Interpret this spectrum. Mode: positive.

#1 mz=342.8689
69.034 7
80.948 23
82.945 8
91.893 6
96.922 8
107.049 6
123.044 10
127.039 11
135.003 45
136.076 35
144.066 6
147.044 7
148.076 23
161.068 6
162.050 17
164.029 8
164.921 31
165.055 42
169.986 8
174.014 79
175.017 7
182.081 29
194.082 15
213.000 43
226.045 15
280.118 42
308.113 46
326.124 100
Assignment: Reads as inorganic or metal-containing ion. A better scan would help confirm this. (p = 0.78). Observed at 20 s.

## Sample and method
Sample origin: Homo sapiens
Acquired on: Q Exactive
Study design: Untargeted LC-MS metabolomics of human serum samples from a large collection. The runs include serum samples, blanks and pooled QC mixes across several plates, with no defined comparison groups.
Material: serum
Title: U19 T1000 Serum Untargeted Metabolomics
MassIVE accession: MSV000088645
